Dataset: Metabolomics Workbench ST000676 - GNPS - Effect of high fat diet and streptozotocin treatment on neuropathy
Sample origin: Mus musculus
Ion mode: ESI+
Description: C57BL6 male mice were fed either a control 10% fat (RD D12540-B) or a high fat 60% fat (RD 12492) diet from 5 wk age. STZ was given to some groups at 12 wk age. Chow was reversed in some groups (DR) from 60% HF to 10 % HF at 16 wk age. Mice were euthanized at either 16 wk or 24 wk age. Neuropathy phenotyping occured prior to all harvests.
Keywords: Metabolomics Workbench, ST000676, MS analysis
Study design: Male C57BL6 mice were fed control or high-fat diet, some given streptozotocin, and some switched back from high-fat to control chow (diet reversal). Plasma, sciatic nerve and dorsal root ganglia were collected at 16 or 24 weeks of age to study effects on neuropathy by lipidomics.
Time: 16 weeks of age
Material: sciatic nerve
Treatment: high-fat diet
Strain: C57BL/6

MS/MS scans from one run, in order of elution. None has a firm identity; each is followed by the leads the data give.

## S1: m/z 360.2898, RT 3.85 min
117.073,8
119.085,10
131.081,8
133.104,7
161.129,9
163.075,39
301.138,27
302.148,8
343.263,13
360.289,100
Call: Tentative composition C23H38NO2+.

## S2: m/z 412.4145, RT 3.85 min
69.072,3
109.101,4
123.118,4
163.142,3
165.161,3
179.183,2
301.137,3
359.339,5
359.359,6
395.388,100 [C26H51O2+ (loss of NH3)]
Call: Tentative composition C26H54NO2+. This ion alone may not settle the call. Confidence 0.76.

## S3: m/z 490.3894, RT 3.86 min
83.086,2 [C6H11+]
99.094,2
100.112,28 [C6H14N+]
149.020,2
183.138,2 [C11H19O2+]
371.258,2
391.271,3
455.371,2
473.318,2
490.391,100 [C30H52NO4+ precursor]
Call: Tentative composition C30H52NO4+. Class: Steroids and steroid derivatives. Confidence 0.51.

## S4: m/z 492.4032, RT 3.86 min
60.082,4
101.107,2
102.127,100
149.026,3
391.283,6 [C24H39O4+]
433.279,2
492.403,76 [C30H54NO4+ precursor]
Call: Tentative composition C30H54NO4+. Confidence 0.81.

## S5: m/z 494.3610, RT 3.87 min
102.128,2 [C6H16N+]
155.011,1 [C3H8O5P+]
322.348,22 [C22H44N+]
340.355,11 [C22H46NO+]
420.324,3 [C22H47NO4P+ (loss of C3H6O2)]
434.290,1
476.228,2
476.347,9 [C25H51NO5P+ (loss of H2O)]
476.372,2
494.360,100 [C25H53NO6P+ precursor]
Call: Likely the lipid LPE O-20:1 (C25H52NO6P, [M+H]+). Confidence 0.90.

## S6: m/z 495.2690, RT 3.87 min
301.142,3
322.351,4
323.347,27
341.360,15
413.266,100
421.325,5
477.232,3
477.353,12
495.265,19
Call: Candidate ion formulas, none certain: C23H44O9P+ (39% of fragment height).

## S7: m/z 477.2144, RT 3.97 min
117.011,6
147.021,4 [C5H8O3P+]
165.030,10 [C5H10O4P+]
183.039,21
229.001,46 [C5H11O6P2+]
361.096,3
379.101,11
417.160,27 [C19H31O6P2+ (loss of C3H8O)]
435.169,100 [C19H33O7P2+ (loss of C3H6)]
477.218,76 [C22H39O7P2+ precursor]
Call: Tentative composition C22H39O7P2+. Class: Benzene and substituted derivatives. Confidence 0.74.

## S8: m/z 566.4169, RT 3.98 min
104.110,2
147.115,1
184.072,9 [C5H15NO4P+]
369.352,44 [C27H45+]
394.402,14 [C26H52NO+]
548.365,2
548.380,1
548.398,2
548.426,1
566.420,100 [C29H61NO7P+ precursor]
Call: A weak lead: LPC 21:0, C29H60NO7P, [M+H]+. Confidence 0.61.

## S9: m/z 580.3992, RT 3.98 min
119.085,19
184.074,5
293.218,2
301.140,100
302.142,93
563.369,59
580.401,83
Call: Candidate ion formulas, none certain: C29H59NO8P+ (89% of fragment height).

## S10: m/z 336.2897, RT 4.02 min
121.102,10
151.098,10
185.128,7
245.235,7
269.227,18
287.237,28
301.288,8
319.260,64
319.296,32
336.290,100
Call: Tentative composition C21H38NO2+. This scan alone may not settle the call.

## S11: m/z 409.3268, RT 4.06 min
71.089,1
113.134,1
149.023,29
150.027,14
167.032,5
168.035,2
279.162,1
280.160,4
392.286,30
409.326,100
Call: Ion formula C23H46NaO4+; adduct and structure open. This ion alone may not settle the call.

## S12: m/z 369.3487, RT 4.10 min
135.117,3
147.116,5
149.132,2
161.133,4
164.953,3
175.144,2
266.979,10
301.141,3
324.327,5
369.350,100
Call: Tentative composition C27H45+. This scan alone may not settle the call.

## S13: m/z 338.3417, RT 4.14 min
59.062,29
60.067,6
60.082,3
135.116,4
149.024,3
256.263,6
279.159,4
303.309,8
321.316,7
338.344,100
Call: Tentative composition C22H44NO+.

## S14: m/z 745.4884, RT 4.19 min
163.111,3 [C11H15O+]
219.174,81 [C15H23O+]
672.396,3
728.460,16 [C44H62N3O6+ (loss of NH3)]
745.489,100 [C44H65N4O6+ precursor]
Call: Tentatively CC(C)(C)c1cc(Cn2c(=O)n(Cc3cc(C(C)(C)C)c(O)c(C(C)(C)C)c3)c(=O)n(Cc3cc(C(C)(C)C)c(O)c(C(C)(C)C)c3)c2=O)ccc1O (C44H61N3O6, [M+NH4]+). Class: Benzene and substituted derivatives. Confidence 0.67.
Candidates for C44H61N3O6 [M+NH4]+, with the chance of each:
CC(C)(C)c1cc(Cn2c(=O)n(Cc3cc(C(C)(C)C)c(O)c(C(C)(C)C)c3)c(=O)n(Cc3cc(C(C)(C)C)c(O)c(C(C)(C)C)c3)c2=O)ccc1O 67%
something else 33%

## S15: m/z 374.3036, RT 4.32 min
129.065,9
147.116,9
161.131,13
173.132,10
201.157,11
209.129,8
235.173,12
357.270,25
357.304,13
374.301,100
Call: Small ions: 173.132 C13H17+.

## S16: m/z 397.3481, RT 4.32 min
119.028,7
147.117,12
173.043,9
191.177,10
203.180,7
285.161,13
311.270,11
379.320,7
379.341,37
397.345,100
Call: Ion formula C28H45O+; adduct and structure open. This scan alone may not settle the call.

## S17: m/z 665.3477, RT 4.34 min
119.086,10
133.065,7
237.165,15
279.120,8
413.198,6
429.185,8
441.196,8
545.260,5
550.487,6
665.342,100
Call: Small ions: 119.086 C9H11+.

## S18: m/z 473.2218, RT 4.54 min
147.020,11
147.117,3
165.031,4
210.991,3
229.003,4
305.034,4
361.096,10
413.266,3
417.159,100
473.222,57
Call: Precursor loses C4H8 to 417.159. Candidate ion formulas, none certain: C23H39O6P2+ (94% of fragment height).

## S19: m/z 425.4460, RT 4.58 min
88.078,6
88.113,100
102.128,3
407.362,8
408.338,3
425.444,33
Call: Small ions: 88.113 C5H14N+. Candidate ion formulas, none certain: C27H57N2O+ (44% of fragment height).

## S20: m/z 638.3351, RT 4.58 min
223.052,3
271.206,3
279.115,4
335.178,5
453.124,7 [C21H27O7P2+]
509.186,23 [C25H35O7P2+]
565.249,20 [C29H43O7P2+ (loss of C4H11N)]
621.310,100 [C33H51O7P2+ (loss of NH3)]
638.338,21 [C33H54NO7P2+ precursor]
Call: Tentative composition C33H54NO7P2+. Confidence 0.59.
Candidates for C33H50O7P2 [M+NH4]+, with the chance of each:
CC(C)(C)c1ccc(OP2OCC3(CO2)COP(=O)(Oc2ccc(C(C)(C)C)cc2C(C)(C)C)OC3)c(C(C)(C)C)c1 39%
something else 61%

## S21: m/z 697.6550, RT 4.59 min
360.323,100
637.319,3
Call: Tentative composition C44H86N2NaO2+. This ion alone may not settle the call. Confidence 0.61.

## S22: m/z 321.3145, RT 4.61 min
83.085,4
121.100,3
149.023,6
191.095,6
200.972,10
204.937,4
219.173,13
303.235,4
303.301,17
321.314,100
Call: Tentative composition C22H41O+.

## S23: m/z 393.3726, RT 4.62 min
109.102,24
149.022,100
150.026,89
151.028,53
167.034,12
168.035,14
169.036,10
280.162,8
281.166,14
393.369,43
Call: Tentative composition C26H49O2+. This ion alone may not settle the call. Much of the strong signal is not assigned to this ion.

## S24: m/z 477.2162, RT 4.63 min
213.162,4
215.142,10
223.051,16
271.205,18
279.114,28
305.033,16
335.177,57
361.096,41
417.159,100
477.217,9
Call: Candidate ion formulas, none certain: C31H29N2O3+ (91% of fragment height).

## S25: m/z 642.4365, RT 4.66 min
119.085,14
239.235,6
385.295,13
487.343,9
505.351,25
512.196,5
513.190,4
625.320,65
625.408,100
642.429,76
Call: Precursor loses NH3 to 625.408. Small ions: 119.085 C9H11+.

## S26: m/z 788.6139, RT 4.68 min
168.145,1
184.072,13 [C5H15NO4P+]
337.272,32 [C21H37O3+]
603.533,27 [C39H71O4+]
622.313,1
753.510,2
770.605,2 [C44H85NO7P+ (loss of H2O)]
771.506,5
771.536,2
788.613,100 [C44H87NO8P+ precursor]
Call: Tentative composition C44H87NO8P+. This scan alone may not settle the call. Confidence 0.73.

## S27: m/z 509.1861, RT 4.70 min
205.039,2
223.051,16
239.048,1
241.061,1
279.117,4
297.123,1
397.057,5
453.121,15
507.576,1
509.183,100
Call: Reads as metal adduct ion. Confidence 0.66.

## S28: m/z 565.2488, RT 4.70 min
215.142,2
223.050,12 [C4H17O6P2+]
241.063,2
271.205,4 [C19H27O+]
279.113,9
335.177,6
397.059,3 [C17H19O7P2+]
453.121,15 [C21H27O7P2+]
509.186,57 [C25H35O7P2+ (loss of C4H8)]
565.247,100 [C29H43O7P2+ precursor]
Call: Tentative composition C29H43O7P2+. Confidence 0.58.

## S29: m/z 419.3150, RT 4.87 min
57.072,5
71.087,14
85.102,10 [C6H13+]
127.148,13 [C9H19+]
149.023,63 [C8H5O3+]
167.033,3 [C8H7O4+]
275.164,21 [C17H23O3+]
293.174,10 [C17H25O4+]
419.315,100 [C26H43O4+ precursor]
Call: Likely Diisononyl phthalate, CC(C)CCCCCCOC(=O)c1ccccc1C(=O)OCCCCCCC(C)C or a close isomer (C26H42O4, [M+H]+). Class: Benzene and substituted derivatives. Confidence 0.76.
Candidates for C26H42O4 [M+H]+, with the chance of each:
Diisononyl phthalate, CC(C)CCCCCCOC(=O)c1ccccc1C(=O)OCCCCCCC(C)C 76%
Bis(3,5,5-trimethylhexyl) phthalate, CC(CCOC(=O)c1ccccc1C(=O)OCCC(C)CC(C)(C)C)CC(C)(C)C 8%
something else 16%

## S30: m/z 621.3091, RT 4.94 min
223.052,2 [C11H12O3P+]
279.114,2 [C15H20O3P+]
335.178,2
377.092,2 [C15H23O7P2+]
453.121,3 [C21H27O7P2+]
509.185,13 [C25H35O7P2+]
535.238,2 [C28H41O6P2+ (loss of C5H10O)]
565.248,17 [C29H43O7P2+ (loss of C4H8)]
591.300,1 [C32H49O6P2+ (loss of CH2O)]
621.311,100 [C33H51O7P2+ precursor]
Call: Tentative composition C33H51O7P2+. Confidence 0.62.
Candidates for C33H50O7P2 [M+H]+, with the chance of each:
CC(C)(C)c1ccc(OP2OCC3(CO2)COP(=O)(Oc2ccc(C(C)(C)C)cc2C(C)(C)C)OC3)c(C(C)(C)C)c1 39%
something else 61%

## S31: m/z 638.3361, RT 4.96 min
335.177,3
453.124,3
509.185,15 [C25H35O7P2+]
565.248,19 [C29H43O7P2+ (loss of C4H11N)]
621.310,100 [C33H51O7P2+ (loss of NH3)]
638.337,18 [C33H54NO7P2+ precursor]
Call: Tentative composition C33H54NO7P2+. Confidence 0.59.
Candidates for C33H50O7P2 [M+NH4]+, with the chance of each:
CC(C)(C)c1ccc(OP2OCC3(CO2)COP(=O)(Oc2ccc(C(C)(C)C)cc2C(C)(C)C)OC3)c(C(C)(C)C)c1 39%
something else 61%

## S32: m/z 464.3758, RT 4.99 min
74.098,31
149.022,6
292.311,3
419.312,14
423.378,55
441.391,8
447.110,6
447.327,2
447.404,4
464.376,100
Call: Tentative composition C28H50NO4+. This scan alone may not settle the call.

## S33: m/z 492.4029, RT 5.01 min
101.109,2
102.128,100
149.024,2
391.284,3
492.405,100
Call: Tentative composition C30H54NO4+. Confidence 0.81.

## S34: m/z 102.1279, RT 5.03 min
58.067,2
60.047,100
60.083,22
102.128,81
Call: Tentative composition C6H16N+. Much of the strong signal is not assigned to this ion.
